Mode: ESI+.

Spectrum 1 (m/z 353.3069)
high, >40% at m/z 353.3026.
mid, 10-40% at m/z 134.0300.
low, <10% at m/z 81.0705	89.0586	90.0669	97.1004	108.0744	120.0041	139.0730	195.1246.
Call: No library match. Formula: undetermined. Low-mass fragments fit 97.1004 C7H13+, 89.0586 C4H9O2+, 81.0705 C6H9+. Commonly read as 89.0586 (polyethylene glycol unit), though other structures fit. Observed at 4.9 min.

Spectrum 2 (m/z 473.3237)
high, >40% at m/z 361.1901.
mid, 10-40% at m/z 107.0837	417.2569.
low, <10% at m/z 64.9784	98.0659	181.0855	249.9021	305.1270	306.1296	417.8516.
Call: Tentative composition C29H46O3P+. (p = 0.72). Observed at 5.1 min.
Possible structures for C29H45O3P [M+H]+ (probability): CC(C)(C)c1ccc(OP(C)(=O)Oc2ccc(C(C)(C)C)cc2C(C)(C)C)c(C(C)(C)C)c1 (0.30); bis(2,4-ditert-butylphenyl) methyl phosphite, COP(Oc1ccc(C(C)(C)C)cc1C(C)(C)C)Oc1ccc(C(C)(C)C)cc1C(C)(C)C (0.11); Cc1cc(C(C)(C)C)c(OP(O)Oc2ccc(C(C)(C)C)cc2C(C)(C)C)c(C(C)(C)C)c1 (0.04); Cc1cc(C(C)(C)C)cc(C(C)(C)C)c1OP(O)Oc1ccc(C(C)(C)C)cc1C(C)(C)C (0.03); not listed (0.52)
Fragment ions: m/z 361.1901 C21H30O3P+; m/z 417.2569 C25H38O3P+ (loss of C4H8)

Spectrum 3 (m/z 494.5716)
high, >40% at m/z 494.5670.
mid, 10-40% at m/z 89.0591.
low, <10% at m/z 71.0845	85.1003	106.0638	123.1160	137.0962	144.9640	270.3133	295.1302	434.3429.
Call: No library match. Formula: undetermined. Low-mass fragments fit 137.0962 C9H13O+, 123.1160 C9H15+, 89.0591 C4H9O2+, 85.1003 C6H13+, 71.0845 C5H11+. Commonly read as 89.0591 (polyethylene glycol unit), though other structures fit. Observed at 5.6 min.

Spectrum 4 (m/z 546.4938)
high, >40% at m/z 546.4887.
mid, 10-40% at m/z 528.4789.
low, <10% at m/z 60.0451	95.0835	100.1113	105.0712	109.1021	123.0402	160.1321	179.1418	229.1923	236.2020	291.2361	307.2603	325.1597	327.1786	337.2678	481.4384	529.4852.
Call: Tentative composition C35H64NO3+. (p = 0.75). Observed at 6.0 min.
Fragment ions: m/z 60.0451 C2H6NO+; m/z 100.1113 C6H14N+; m/z 109.1021 C8H13+; m/z 160.1321 C8H18NO2+; m/z 179.1418 C12H19O+; m/z 236.2020 C15H26NO+; m/z 481.4384 C34H57O+ (loss of CH7NO2); m/z 528.4789 C35H62NO2+ (loss of H2O); m/z 529.4852 C35H63NO2+•; m/z 546.4887 C35H64NO3+ precursor

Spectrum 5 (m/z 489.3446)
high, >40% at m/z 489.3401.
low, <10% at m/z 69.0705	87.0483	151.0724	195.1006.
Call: Tentatively CCCCCCCCCCOCCOCCOCCOCCOCCOCCOCCO or a related isomer (C24H50O8, [M+Na]+). Class: Organooxygen compounds. Another ion of the same compound would help confirm this. (p = 0.60). Observed at 8.0 min.
Fragment ions: m/z 69.0705 C5H9+; m/z 195.1006 C11H15O3+; m/z 489.3401 C24H50NaO8+ precursor

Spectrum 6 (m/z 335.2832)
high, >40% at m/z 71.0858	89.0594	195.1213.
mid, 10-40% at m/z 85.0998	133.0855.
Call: Tentatively 2-[2-[2-(2-decoxyethoxy)ethoxy]ethoxy]ethanol, CCCCCCCCCCOCCOCCOCCOCCO or a related isomer (C18H38O5, [M+H]+). (p = 0.55). Observed at 8.0 min.
Possible structures for C18H38O5 [M+H]+ (probability): 2-[2-[2-(2-decoxyethoxy)ethoxy]ethoxy]ethanol, CCCCCCCCCCOCCOCCOCCOCCO (0.55); not listed (0.45)
Fragment ions: m/z 71.0858 C5H11+; m/z 195.1213 C8H19O5+

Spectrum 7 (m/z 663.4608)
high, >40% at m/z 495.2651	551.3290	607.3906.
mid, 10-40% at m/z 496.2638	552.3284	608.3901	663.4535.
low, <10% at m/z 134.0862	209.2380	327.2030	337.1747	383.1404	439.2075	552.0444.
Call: Likely Tris(2,4-di-tert-butylphenyl)phosphate, CC(C)(C)c1ccc(OP(=O)(Oc2ccc(C(C)(C)C)cc2C(C)(C)C)Oc2ccc(C(C)(C)C)cc2C(C)(C)C)c(C(C)(C)C)c1 (C42H63O4P, [M+H]+). Class: Organic phosphoric acids and derivatives. (p = 0.87). Observed at 8.2 min.
Possible structures for C42H63O4P [M+H]+ (probability): Tris(2,4-di-tert-butylphenyl)phosphate, CC(C)(C)c1ccc(OP(=O)(Oc2ccc(C(C)(C)C)cc2C(C)(C)C)Oc2ccc(C(C)(C)C)cc2C(C)(C)C)c(C(C)(C)C)c1 (0.87); not listed (0.13)
Fragment ions: m/z 495.2651 C30H40O4P+; m/z 551.3290 C34H48O4P+; m/z 607.3906 C38H56O4P+ (loss of C4H8); m/z 663.4535 C42H64O4P+ precursor

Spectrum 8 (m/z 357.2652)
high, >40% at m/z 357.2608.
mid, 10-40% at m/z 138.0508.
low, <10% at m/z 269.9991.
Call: Tentative composition C18H38NaO5+. Another ion of the same compound would help confirm this. Observed at 8.2 min.

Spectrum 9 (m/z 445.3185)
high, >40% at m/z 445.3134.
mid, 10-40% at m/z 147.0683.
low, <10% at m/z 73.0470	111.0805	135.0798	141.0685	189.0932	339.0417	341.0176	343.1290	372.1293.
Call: Tentative composition C22H46NaO7+. Another ion of the same compound would help confirm this. Observed at 8.4 min.

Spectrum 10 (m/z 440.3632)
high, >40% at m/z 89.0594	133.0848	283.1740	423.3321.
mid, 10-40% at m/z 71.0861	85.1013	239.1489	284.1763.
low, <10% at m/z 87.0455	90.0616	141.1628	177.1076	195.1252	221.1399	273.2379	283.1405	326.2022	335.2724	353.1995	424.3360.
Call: Tentatively CCCCCCCCCCOCCOCCOCCOCCOCCOCCO or a related isomer (C22H46O7, [M+NH4]+). Class: Organooxygen compounds. (p = 0.51). Observed at 9.2 min.
Possible structures for C22H46O7 [M+NH4]+ (probability): CCCCCCCCCCOCCOCCOCCOCCOCCOCCO (0.42); CCCCCCCCC(C)OCCOCCOCCOCCOCCOCCO (in silico) (0.05); CCCCCC(CCC)COCCOCCOCCOCCOCCOCCO (0.05); not listed (0.48)
Fragment ions: m/z 71.0861 C5H11+; m/z 85.1013 C6H13+; m/z 89.0594 C4H9O2+; m/z 133.0848 C6H13O3+; m/z 141.1628 C10H21+; m/z 239.1489 C10H23O6+; m/z 283.1740 C12H27O7+; m/z 423.3321 C22H47O7+ (loss of NH3)

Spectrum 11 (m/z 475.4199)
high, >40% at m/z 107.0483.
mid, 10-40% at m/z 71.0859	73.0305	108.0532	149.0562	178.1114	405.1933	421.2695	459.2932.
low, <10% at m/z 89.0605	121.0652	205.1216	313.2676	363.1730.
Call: Composition C31H55O3+; not identified further. A better scan would help confirm this. Much of the strong signal is not assigned to this ion. Observed at 10.3 min.

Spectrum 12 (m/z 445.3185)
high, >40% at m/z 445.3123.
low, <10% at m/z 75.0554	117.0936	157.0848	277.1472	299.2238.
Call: Composition C22H46NaO7+; not identified further. Another ion of the same compound would help confirm this. Observed at 11.4 min.

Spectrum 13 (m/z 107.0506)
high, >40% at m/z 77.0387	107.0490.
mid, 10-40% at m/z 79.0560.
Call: Composition C7H7O+; not identified further. Possibly formed in the source. (p = 1.00). Observed at 11.4 min.
Fragment ions: m/z 77.0387 C6H5+ (loss of CH2O); m/z 107.0490 C7H7O+ precursor

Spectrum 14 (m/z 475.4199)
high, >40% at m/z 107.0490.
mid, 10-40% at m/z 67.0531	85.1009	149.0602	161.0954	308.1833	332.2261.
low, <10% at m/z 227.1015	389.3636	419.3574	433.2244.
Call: Tentatively octadecyl 3-(3-tert-butyl-4-hydroxyphenyl)propanoate, CCCCCCCCCCCCCCCCCCOC(=O)CCc1ccc(O)c(C(C)(C)C)c1 or a related isomer (C31H54O3, [M+H]+). Class: Fatty Acyls. (p = 0.50). Observed at 11.9 min.
Possible structures for C31H54O3 [M+H]+ (probability): octadecyl 3-(3-tert-butyl-4-hydroxyphenyl)propanoate, CCCCCCCCCCCCCCCCCCOC(=O)CCc1ccc(O)c(C(C)(C)C)c1 (0.34); tetradecyl 3-(3,5-ditert-butyl-4-hydroxyphenyl)propanoate, CCCCCCCCCCCCCCOC(=O)CCc1cc(C(C)(C)C)c(O)c(C(C)(C)C)c1 (0.04); not listed (0.62)
Fragment ions: m/z 67.0531 C5H7+; m/z 85.1009 C6H13+; m/z 107.0490 C7H7O+; m/z 149.0602 C9H9O2+; m/z 161.0954 C11H13O+

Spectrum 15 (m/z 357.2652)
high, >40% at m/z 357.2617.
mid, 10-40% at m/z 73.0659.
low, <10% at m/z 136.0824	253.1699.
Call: Composition C18H38NaO5+; not identified further. Another ion of the same compound would help confirm this. Observed at 12.7 min.

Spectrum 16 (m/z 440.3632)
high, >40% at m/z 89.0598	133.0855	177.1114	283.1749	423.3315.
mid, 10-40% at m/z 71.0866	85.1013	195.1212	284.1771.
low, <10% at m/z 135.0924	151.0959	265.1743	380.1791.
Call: Tentatively CCCCCCCCCCOCCOCCOCCOCCOCCOCCO or a related isomer (C22H46O7, [M+NH4]+). Class: Organooxygen compounds. (p = 0.51). Observed at 13.5 min.
Possible structures for C22H46O7 [M+NH4]+ (probability): CCCCCCCCCCOCCOCCOCCOCCOCCOCCO (0.42); CCCCCCCCC(C)OCCOCCOCCOCCOCCOCCO (in silico) (0.05); CCCCCC(CCC)COCCOCCOCCOCCOCCOCCO (0.05); not listed (0.48)
Fragment ions: m/z 85.1013 C6H13+; m/z 89.0598 C4H9O2+; m/z 133.0855 C6H13O3+; m/z 151.0959 C6H15O4+; m/z 177.1114 C8H17O4+; m/z 195.1212 C8H19O5+; m/z 283.1749 C12H27O7+; m/z 423.3315 C22H47O7+ (loss of NH3)

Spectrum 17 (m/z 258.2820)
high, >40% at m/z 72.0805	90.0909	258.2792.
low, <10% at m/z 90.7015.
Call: Likely formula C16H35NO ([M+H]+, ion C16H36NO+). (p = 0.78). Observed at 13.6 min.
Fragment ions: m/z 72.0805 C4H10N+; m/z 90.0909 C4H12NO+; m/z 258.2792 C16H36NO+ precursor

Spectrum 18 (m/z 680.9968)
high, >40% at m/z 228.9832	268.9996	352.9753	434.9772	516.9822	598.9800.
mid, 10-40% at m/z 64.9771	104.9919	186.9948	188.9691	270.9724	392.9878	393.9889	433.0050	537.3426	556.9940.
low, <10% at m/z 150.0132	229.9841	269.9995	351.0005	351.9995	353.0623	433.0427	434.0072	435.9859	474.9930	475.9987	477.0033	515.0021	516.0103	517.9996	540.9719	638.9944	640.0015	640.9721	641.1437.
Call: Reads as inorganic or metal-containing ion. A better scan would help confirm this. (p = 0.78). Observed at 14.0 min.

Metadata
Mass spectrometer: 6560 Q-TOF LC/MS
Study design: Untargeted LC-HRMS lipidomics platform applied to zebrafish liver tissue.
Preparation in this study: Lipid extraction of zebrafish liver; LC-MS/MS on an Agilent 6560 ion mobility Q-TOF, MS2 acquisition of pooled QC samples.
Run type: pooled QC
Title: Lipidomics of zebrafish liver tissues
MassIVE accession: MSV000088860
